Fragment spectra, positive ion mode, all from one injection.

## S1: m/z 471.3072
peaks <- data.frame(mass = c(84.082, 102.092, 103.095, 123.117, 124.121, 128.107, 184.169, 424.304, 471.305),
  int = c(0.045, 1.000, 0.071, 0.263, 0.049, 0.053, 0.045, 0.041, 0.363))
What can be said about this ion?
C24H43N2O7+; most likely C24H42N2O7 as [M+H]+. No structure assigned. Confidence 0.80. Retention time: 278 s.
Annotated peaks: 471.305: C24H43N2O7+ precursor; 128.107: C7H14NO+; 123.117: C9H15+; 102.092: C5H12NO+; 84.082: C5H10N+

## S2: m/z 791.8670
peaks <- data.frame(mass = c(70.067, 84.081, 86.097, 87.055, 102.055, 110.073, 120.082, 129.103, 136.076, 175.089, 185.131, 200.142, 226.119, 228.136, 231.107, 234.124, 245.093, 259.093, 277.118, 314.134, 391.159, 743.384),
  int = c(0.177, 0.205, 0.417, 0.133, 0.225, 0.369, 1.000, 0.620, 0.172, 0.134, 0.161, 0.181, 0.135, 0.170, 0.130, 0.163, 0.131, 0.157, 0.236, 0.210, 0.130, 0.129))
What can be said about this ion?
Fragments with one fitting formula: 136.076 C8H10NO+, 129.103 C6H13N2O+, 120.082 C8H10N+, 102.055 C4H8NO2+, 86.097 C5H12N+, 84.081 C5H10N+. Often a marker: 136.076 (tyrosine immonium), 120.082 (phenylalanine immonium), 86.097 (leucine or isoleucine immonium); isomers are possible. Retention time: 287 s.

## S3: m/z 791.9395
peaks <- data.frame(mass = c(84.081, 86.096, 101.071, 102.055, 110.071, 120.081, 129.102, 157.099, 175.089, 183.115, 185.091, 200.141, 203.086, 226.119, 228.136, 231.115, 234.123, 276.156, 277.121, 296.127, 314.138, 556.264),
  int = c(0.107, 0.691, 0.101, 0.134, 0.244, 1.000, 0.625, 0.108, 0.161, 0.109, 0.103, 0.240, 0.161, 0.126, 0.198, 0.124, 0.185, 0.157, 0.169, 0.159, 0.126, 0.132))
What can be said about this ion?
Fragments with one fitting formula: 120.081 C8H10N+, 110.071 C5H8N3+, 102.055 C4H8NO2+, 101.071 C4H9N2O+, 86.096 C5H12N+, 84.081 C5H10N+. Often a marker: 120.081 (phenylalanine immonium), 110.071 (histidine immonium), 86.096 (leucine or isoleucine immonium); isomers are possible. Retention time: 289 s.

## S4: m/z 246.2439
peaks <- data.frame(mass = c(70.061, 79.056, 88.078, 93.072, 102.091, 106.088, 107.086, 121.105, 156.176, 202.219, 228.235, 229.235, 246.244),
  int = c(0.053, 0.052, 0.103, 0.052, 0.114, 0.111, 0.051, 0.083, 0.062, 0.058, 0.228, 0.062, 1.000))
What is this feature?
Composition C14H32NO2+; not identified further. This scan alone may not settle the call. Retention time: 270 s.

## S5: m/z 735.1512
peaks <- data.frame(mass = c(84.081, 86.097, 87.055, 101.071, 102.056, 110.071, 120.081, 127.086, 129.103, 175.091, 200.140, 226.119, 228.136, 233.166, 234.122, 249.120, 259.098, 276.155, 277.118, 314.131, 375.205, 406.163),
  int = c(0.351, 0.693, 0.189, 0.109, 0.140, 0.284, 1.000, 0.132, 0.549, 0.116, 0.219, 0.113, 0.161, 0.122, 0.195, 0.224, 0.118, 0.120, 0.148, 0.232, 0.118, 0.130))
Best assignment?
Fragments with one fitting formula: 120.081 C8H10N+, 110.071 C5H8N3+, 102.056 C4H8NO2+, 101.071 C4H9N2O+, 87.055 C3H7N2O+, 86.097 C5H12N+, 84.081 C5H10N+. Often a marker: 120.081 (phenylalanine immonium), 110.071 (histidine immonium), 86.097 (leucine or isoleucine immonium); isomers are possible. Retention time: 289 s.

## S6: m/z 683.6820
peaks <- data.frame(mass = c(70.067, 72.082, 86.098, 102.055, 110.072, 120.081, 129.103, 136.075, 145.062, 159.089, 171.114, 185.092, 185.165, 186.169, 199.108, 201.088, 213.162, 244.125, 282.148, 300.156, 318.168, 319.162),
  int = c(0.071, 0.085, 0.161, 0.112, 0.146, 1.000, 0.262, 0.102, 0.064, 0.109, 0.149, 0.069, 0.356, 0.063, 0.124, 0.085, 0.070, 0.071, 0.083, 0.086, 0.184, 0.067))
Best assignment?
Fragments with one fitting formula: 120.081 C8H10N+, 102.055 C4H8NO2+, 86.098 C5H12N+. Often a marker: 120.081 (phenylalanine immonium), 86.098 (leucine or isoleucine immonium); isomers are possible. Tentative formulas, best first: C46H87N2O+ 0.28. Retention time: 244 s.

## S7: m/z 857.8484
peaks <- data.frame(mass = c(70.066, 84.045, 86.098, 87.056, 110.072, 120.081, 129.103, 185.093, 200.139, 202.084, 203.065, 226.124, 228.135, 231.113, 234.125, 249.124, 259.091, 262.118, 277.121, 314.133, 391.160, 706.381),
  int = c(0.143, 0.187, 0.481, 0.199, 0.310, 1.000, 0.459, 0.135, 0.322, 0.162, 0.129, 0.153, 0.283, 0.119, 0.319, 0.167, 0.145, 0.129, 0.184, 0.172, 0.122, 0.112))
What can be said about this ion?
Fragments with one fitting formula: 129.103 C6H13N2O+, 120.081 C8H10N+, 87.056 C3H7N2O+, 84.045 C4H6NO+. Often a marker: 120.081 (phenylalanine immonium), 84.045 (glutamate or glutamine fragment); isomers are possible. Retention time: 287 s.

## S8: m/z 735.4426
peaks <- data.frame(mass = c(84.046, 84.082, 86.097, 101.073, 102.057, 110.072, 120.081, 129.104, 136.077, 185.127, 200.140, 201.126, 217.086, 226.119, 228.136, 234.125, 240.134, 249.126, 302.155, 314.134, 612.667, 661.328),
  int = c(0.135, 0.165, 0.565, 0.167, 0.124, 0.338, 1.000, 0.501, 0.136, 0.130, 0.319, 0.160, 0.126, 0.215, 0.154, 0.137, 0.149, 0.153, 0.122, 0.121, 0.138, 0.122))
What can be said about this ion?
Fragments with one fitting formula: 120.081 C8H10N+, 86.097 C5H12N+, 84.082 C5H10N+. Often a marker: 120.081 (phenylalanine immonium), 86.097 (leucine or isoleucine immonium), 84.082 (lysine or pipecolate immonium); isomers are possible. Retention time: 287 s.

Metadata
Sample origin: Mus musculus
Acquired on: impact
Preparation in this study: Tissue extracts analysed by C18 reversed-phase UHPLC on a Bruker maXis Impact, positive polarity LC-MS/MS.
Sample: method: C18 RP-UHPLC positive maXis Impact; treatment: Candida colonization; material: vagina
Accession: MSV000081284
